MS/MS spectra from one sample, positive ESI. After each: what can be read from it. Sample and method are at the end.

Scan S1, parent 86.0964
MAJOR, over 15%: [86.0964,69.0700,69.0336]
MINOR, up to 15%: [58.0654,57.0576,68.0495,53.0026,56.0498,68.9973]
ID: Likely formula C5H11N ([M+H]+, ion C5H12N+). Confidence 0.80. RT = 0.0 min.
Annotated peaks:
- 56.0498 C3H6N+
- 58.0654 C3H8N+
- 69.0700 C5H9+
- 86.0964 precursor
Ranked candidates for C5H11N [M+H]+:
- 0.05 pentan-2-imine, CCCC(C)=N
- 0.05 Piperidine, C1CCNCC1
- 0.90 none of these

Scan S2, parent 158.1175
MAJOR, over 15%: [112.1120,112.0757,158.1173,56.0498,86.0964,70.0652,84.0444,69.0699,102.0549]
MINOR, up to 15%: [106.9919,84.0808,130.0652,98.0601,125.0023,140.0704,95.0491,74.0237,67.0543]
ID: Likely formula C8H15NO2 ([M+H]+, ion C8H16NO2+). Confidence 0.84. RT = 0.0 min.
Annotated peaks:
- 56.0498 C3H6N+
- 67.0543 C5H7+
- 69.0699 C5H9+
- 70.0652 C4H8N+
- 74.0237 C2H4NO2+
- 84.0444 C4H6NO+
- 84.0808 C5H10N+
- 86.0964 C5H12N+
- 95.0491 C6H7O+
- 98.0601 C5H8NO+
- 102.0549 C4H8NO2+
- 112.0757 C6H10NO+
- 112.1120 C7H14N+
- 158.1173 precursor
Ranked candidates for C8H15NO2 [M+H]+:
- 0.12 2-(ethenylamino)-4-methylpentanoic acid, C=CNC(CC(C)C)C(=O)O
- 0.04 2-methyl-4-(2-methylpropyl)-1,3-oxazolidin-5-one, CC(C)CC1NC(C)OC1=O
- 0.84 none of these

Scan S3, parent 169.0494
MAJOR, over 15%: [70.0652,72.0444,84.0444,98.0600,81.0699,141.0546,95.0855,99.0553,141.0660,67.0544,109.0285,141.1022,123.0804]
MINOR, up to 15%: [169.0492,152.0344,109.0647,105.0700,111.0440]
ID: Losses from the precursor: CO to 141.0546, C2H4O2 to 109.0285. Small ions: 141.0546 C7H9O3+, 111.0440 C6H7O2+, 109.0647 C7H9O+, 109.0285 C6H5O2+, 99.0553 C4H7N2O+, 81.0699 C6H9+, 67.0544 C5H7+. Formula: undetermined. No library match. RT = 0.1 min

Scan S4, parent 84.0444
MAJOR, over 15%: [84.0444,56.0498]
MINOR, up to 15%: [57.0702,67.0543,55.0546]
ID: Likely formula C4H5NO ([M+H]+, ion C4H6NO+). Confidence 0.80. RT = 0.2 min.
Annotated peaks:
- 56.0498 C3H6N+
- 84.0444 precursor

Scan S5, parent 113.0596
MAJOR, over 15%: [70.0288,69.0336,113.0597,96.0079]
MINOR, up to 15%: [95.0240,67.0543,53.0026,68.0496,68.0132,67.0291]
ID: Ion formula C6H9O2+; adduct and structure open. RT = 0.2 min

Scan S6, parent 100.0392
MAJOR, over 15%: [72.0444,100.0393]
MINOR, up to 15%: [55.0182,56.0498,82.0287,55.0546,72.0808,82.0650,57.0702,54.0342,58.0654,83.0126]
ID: Tentatively Succinimide, O=C1CCC(=O)N1 (C4H5NO2, [M+H]+). Confidence 0.56. RT = 0.2 min.
Annotated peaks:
- 55.0182 C3H3O+
- 56.0498 C3H6N+
- 72.0444 C3H6NO+
- 82.0287 C4H4NO+
- 100.0393 precursor
Ranked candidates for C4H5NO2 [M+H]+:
- 0.56 Succinimide, O=C1CCC(=O)N1
- 0.12 5-iminooxolan-2-one, N=C1CCC(=O)O1
- 0.32 none of these

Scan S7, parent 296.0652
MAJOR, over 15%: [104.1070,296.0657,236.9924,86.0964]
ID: Likely Glycero-3-phosphocholine, C[N+](C)(C)CCOP(=O)([O-])OCC(O)CO (C8H20NO6P, [M+K]+). Likely class: Glycerophospholipids. Confidence 0.87. RT = 0.3 min.
Annotated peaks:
- 86.0964 C5H12N+
- 104.1070 C5H14NO+ choline
- 236.9924 C5H11KO6P+ (*CCOP(=O)([O-])OCC(O)CO)
- 296.0657 precursor
Ranked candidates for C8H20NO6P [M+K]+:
- 0.87 Glycero-3-phosphocholine, C[N+](C)(C)CCOP(=O)([O-])OCC(O)CO
- 0.13 none of these

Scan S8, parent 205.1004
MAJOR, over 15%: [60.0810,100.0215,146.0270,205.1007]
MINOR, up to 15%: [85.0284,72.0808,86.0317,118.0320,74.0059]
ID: Best ion formula, uncertain: C8H17N2O2S+. Confidence 0.69. RT = 0.3 min.
Annotated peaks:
- 60.0810 C3H10N+
- 72.0808 C4H10N+
- 85.0284 C4H5O2+
- 100.0215 C4H6NS+
- 118.0320 C4H8NOS+
- 146.0270 C5H8NO2S+
- 205.1007 precursor
Ranked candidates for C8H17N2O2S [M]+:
- 0.17 C[N+](C)(C)CC1NC(C(=O)O)CS1 (in silico)
- 0.83 none of these

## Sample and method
Organism or sample type: Mus musculus
Instrument: Q Exactive
Distance from anus: 10 cm
Setting: ileum
Method: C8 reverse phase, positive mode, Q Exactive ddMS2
Health: healthy
Material: small intestine tissue
Time: 12 days post infection
Treatment: uninfected control
Dataset: Mice GIMap Small-Intestine Positive
